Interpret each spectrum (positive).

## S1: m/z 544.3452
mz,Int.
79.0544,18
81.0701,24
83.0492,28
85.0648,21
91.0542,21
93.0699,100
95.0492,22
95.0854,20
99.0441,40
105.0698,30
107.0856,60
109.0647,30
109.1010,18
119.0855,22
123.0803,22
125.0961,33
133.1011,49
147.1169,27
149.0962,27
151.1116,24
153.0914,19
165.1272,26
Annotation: Formula candidates: C32H50NO4S+ 0.84. If C32H50NO4S+: main product ions: 165.1272 C11H17O+, 153.0914 C9H13O2+, 151.1116 C10H15O+, 149.0962 C10H13O+, 147.1169 C11H15+, 133.1011 C10H13+, 125.0961 C8H13O+, 123.0803 C8H11O+, 119.0855 C9H11+, 109.1010 C8H13+, 109.0647 C7H9O+, 107.0856 C8H11+, 105.0698 C8H9+, 99.0441 C5H7O2+, 95.0854 C7H11+, 95.0492 C6H7O+, 93.0699 C7H9+, 91.0542 C7H7+, 85.0648 C5H9O+, 83.0492 C5H7O+, 81.0701 C6H9+, 79.0544 C6H7+. RT = 319 s

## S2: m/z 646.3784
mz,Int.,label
79.0545,25,C6H7+
81.0700,31,C6H9+
83.0493,36,C5H7O+
83.0857,22,C6H11+
89.0599,35,C4H9O2+
93.0699,27,C7H9+
95.0857,29,C7H11+
97.1012,58,C7H13+
107.0855,38,C8H11+
109.1015,21,C8H13+
123.0804,19,C8H11O+
125.0961,100,C8H13O+
133.1011,32,C10H13+
153.0910,23,C9H13O2+
189.1121,66,C9H17O4+
227.1276,72,C12H19O4+
245.1381,19,C12H21O5+
369.2280,37,C20H33O6+
387.2375,32,C20H35O7+
441.2508,21,
469.2419,31,C24H37O9+ (loss of C8H19NO3)
611.3401,33,
Annotation: Ion formula probably C32H56NO12+. Another ion of the same compound would help confirm this. RT = 318 s

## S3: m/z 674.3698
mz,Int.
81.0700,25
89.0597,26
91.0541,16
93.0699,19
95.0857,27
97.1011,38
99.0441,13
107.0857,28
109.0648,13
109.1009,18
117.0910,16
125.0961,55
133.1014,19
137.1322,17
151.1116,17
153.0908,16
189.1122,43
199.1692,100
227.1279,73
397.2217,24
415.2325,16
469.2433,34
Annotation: By mass alone: 151.1116 C10H15O+, 137.1322 C10H17+, 133.1014 C10H13+, 125.0961 C8H13O+, 117.0910 C6H13O2+, 109.1009 C8H13+, 109.0648 C7H9O+, 107.0857 C8H11+, 99.0441 C5H7O2+, 97.1011 C7H13+, 95.0857 C7H11+, 93.0699 C7H9+, 91.0541 C7H7+, 89.0597 C4H9O2+, 81.0700 C6H9+. Commonly read as 91.0541 (benzyl or tropylium), 89.0597 (polyethylene glycol unit), though other structures fit. Formula candidates: C40H52NO8+ 0.39. RT = 323 s

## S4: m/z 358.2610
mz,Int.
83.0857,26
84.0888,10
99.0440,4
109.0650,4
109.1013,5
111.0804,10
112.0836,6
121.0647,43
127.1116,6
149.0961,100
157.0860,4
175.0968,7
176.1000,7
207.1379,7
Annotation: By mass alone: 149.0961 C10H13O+, 127.1116 C8H15O+, 121.0647 C8H9O+, 111.0804 C7H11O+, 109.1013 C8H13+, 83.0857 C6H11+. RT = 318 s

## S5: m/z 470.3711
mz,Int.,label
81.0700,6,C6H9+
83.0856,7,C6H11+
85.1013,38,C6H13+
87.0441,5,C4H7O2+
89.0598,100,C4H9O2+
93.0699,6,C7H9+
95.0854,7,C7H11+
107.0855,6,C8H11+
109.1012,5,C8H13+
117.0910,5,C6H13O2+
119.0855,5,C9H11+
121.1009,6,C9H13+
125.0960,7,C8H13O+
127.1482,7,C9H19+
133.0859,59,C6H13O3+
177.1123,17,C8H17O4+
195.1012,5,C11H15O3+
215.2006,4,C13H27O2+
327.2004,12,C14H31O8+ (loss of C9H21N)
453.3428,22,C23H49O8+ (loss of NH3)
Annotation: Tentatively CCCCCCCCCOCCOCCOCCOCCOCCOCCOCCO (C23H48O8, [M+NH4]+). Class: Organooxygen compounds. RT = 320 s.
Structure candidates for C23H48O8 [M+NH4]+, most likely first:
CCCCCCCCCOCCOCCOCCOCCOCCOCCOCCO (0.59)
none of these (0.41)

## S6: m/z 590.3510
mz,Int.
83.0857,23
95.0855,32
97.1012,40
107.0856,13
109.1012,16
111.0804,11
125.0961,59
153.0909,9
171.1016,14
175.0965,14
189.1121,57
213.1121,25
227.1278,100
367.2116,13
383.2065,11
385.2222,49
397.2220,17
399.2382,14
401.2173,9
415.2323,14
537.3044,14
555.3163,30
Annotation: By mass alone: 171.1016 C9H15O3+, 125.0961 C8H13O+, 111.0804 C7H11O+, 109.1012 C8H13+, 107.0856 C8H11+, 97.1012 C7H13+, 95.0855 C7H11+, 83.0857 C6H11+. RT = 322 s

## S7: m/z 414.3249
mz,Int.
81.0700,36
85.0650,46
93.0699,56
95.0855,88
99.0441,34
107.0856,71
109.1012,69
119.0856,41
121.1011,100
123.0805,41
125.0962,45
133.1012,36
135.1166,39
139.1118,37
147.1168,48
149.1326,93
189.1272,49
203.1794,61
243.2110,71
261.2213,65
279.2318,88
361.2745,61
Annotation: By mass alone: 149.1326 C11H17+, 147.1168 C11H15+, 139.1118 C9H15O+, 135.1166 C10H15+, 133.1012 C10H13+, 125.0962 C8H13O+, 123.0805 C8H11O+, 121.1011 C9H13+, 119.0856 C9H11+, 109.1012 C8H13+, 107.0856 C8H11+, 99.0441 C5H7O2+, 95.0855 C7H11+, 93.0699 C7H9+, 85.0650 C5H9O+, 81.0700 C6H9+. RT = 323 s

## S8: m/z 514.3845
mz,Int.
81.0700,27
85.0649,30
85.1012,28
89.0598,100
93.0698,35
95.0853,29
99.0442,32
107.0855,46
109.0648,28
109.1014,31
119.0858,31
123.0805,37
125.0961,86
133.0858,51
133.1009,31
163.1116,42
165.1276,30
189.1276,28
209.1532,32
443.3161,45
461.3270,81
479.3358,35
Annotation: By mass alone: 165.1276 C11H17O+, 163.1116 C11H15O+, 133.1009 C10H13+, 133.0858 C6H13O3+, 125.0961 C8H13O+, 123.0805 C8H11O+, 119.0858 C9H11+, 109.1014 C8H13+, 109.0648 C7H9O+, 107.0855 C8H11+, 99.0442 C5H7O2+, 95.0853 C7H11+, 93.0698 C7H9+, 89.0598 C4H9O2+, 85.1012 C6H13+, 85.0649 C5H9O+, 81.0700 C6H9+. Commonly read as 133.0858 (polyethylene glycol unit), 89.0598 (polyethylene glycol unit), though other structures fit. RT = 325 s

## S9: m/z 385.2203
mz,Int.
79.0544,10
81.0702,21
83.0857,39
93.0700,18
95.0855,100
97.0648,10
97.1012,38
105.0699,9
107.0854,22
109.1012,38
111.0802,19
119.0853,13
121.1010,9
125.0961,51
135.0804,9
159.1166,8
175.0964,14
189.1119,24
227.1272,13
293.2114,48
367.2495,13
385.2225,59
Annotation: By mass alone: 159.1166 C12H15+, 135.0804 C9H11O+, 125.0961 C8H13O+, 121.1010 C9H13+, 119.0853 C9H11+, 111.0802 C7H11O+, 109.1012 C8H13+, 107.0854 C8H11+, 105.0699 C8H9+, 97.1012 C7H13+, 97.0648 C6H9O+, 95.0855 C7H11+, 93.0700 C7H9+, 83.0857 C6H11+, 81.0702 C6H9+, 79.0544 C6H7+. RT = 320 s

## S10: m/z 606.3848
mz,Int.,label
81.0701,26,C6H9+
83.0858,22,C6H11+
93.0699,22,C7H9+
95.0855,18,C7H11+
97.1012,62,C7H13+
107.0854,28,C8H11+
121.1011,32,C9H13+
125.0961,100,C8H13O+
139.1118,46,C9H15O+
189.1120,80,C9H17O4+
203.1277,54,C10H19O4+
227.1277,71,C12H19O4+
241.1431,50,C13H21O4+
245.1385,21,C12H21O5+
369.2272,21,C20H33O6+
383.2433,32,C21H35O6+
387.2382,31,C20H35O7+
401.2536,39,C21H37O7+
411.2387,16,
429.2495,29,C22H37O8+ (loss of C8H19NO3)
553.3383,38,C30H49O9+ (loss of 2 H2O + NH3)
571.3472,26,C30H51O10+ (loss of H2O + NH3)
Annotation: Ion formula probably C30H56NO11+. RT = 319 s

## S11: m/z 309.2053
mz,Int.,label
79.0544,11,C6H7+
81.0700,21,C6H9+
93.0700,16,C7H9+
95.0855,28,C7H11+
99.0804,37,C6H11O+
105.0699,17,C8H9+
107.0856,14,C8H11+
111.0805,10,C7H11O+ (loss of C11H18O3)
119.0855,10,C9H11+ (loss of C9H18O4)
123.0804,44,C8H11O+ (loss of C10H18O3)
125.0961,12,C8H13O+ (loss of C10H16O3)
131.0855,13,C10H11+ (loss of C8H18O4)
133.1012,10,C10H13+ (loss of C8H16O4)
147.1168,11,C11H15+ (loss of C7H14O4)
151.0755,11,C9H11O2+ (loss of C9H18O2)
151.1117,18,C10H15O+ (loss of C8H14O3)
157.1015,10,C12H13+ (loss of C6H16O4)
175.1117,15,C12H15O+ (loss of C6H14O3)
193.1222,16,C12H17O2+ (loss of C6H12O2)
273.1848,30,C18H25O2+ (loss of 2 H2O)
291.1955,100,C18H27O3+ (loss of H2O)
309.2053,11,C18H29O4+ precursor
Annotation: Tentatively the lipid FA 18:4;O2 (C18H28O4, [M+H]+). RT = 324 s

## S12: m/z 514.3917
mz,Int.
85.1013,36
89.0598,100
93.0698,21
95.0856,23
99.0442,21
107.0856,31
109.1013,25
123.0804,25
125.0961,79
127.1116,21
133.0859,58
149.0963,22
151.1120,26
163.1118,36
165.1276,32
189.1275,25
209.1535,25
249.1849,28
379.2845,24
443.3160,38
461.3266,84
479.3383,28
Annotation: By mass alone: 165.1276 C11H17O+, 163.1118 C11H15O+, 151.1120 C10H15O+, 149.0963 C10H13O+, 133.0859 C6H13O3+, 127.1116 C8H15O+, 125.0961 C8H13O+, 123.0804 C8H11O+, 109.1013 C8H13+, 107.0856 C8H11+, 99.0442 C5H7O2+, 95.0856 C7H11+, 93.0698 C7H9+, 89.0598 C4H9O2+, 85.1013 C6H13+. Commonly read as 133.0859 (polyethylene glycol unit), 89.0598 (polyethylene glycol unit), though other structures fit. RT = 323 s

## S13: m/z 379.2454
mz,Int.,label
81.0701,9,C6H9+
93.0700,12,C7H9+
95.0856,12,C7H11+
99.0441,8,C5H7O2+
99.0804,6,C6H11O+
107.0855,11,C8H11+
109.0646,7,C7H9O+
109.1012,9,C8H13+
119.0853,7,C9H11+
121.1013,9,C9H13+
123.0804,8,C8H11O+
125.0595,7,C7H9O2+
125.0961,10,C8H13O+
127.1117,8,C8H15O+
133.1010,8,C10H13+
145.1010,7,C11H13+
147.1171,6,C11H15+
149.0962,9,C10H13O+
163.1118,7,C11H15O+
173.1325,7,C13H17+
209.1171,22,C12H17O3+ (loss of C8H19NaO2)
379.2462,100,C20H36NaO5+ precursor
Annotation: Ion formula probably C20H36NaO5+. This spectrum alone may not be enough to confirm it. RT = 318 s

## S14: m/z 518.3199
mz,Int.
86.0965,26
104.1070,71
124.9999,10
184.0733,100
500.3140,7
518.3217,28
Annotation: By mass alone: 104.1070 C5H14NO+, 86.0965 C5H12N+. Commonly read as 104.1070 (choline), though other structures fit. RT = 320 s

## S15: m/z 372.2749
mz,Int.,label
81.0701,15,C6H9+
83.0856,11,C6H11+
85.0649,19,C5H9O+
91.0543,22,C7H7+
93.0700,100,C7H9+
95.0491,15,C6H7O+
95.0856,17,C7H11+
97.1013,20,C7H13+
107.0856,48,C8H11+
109.1012,9,C8H13+
111.0804,23,C7H11O+
123.0807,15,C8H11O+
125.0962,65,C8H13O+
139.1116,10,C9H15O+
143.1067,61,C8H15O2+
151.1116,41,C10H15O+
179.1066,25,C11H15O2+ (loss of C9H23NO3)
181.1221,19,C11H17O2+ (loss of C9H21NO3)
269.2673,24,
273.1857,11,C18H25O2+ (loss of C2H13NO3)
291.1966,10,
309.2064,33,C18H29O4+ (loss of C2H9NO)
Annotation: Ion formula probably C20H38NO5+. This scan alone may not settle the call. RT = 315 s

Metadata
Study organism: Homo sapiens
Acquired on: Q Exactive
Study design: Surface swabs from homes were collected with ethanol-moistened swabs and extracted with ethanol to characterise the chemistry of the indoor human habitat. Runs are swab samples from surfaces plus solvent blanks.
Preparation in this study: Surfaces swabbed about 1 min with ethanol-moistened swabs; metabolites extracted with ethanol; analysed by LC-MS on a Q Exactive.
Extract: ethanol
Material: surface swab
Setting: house
Title: Homechem LCMS data
Tags: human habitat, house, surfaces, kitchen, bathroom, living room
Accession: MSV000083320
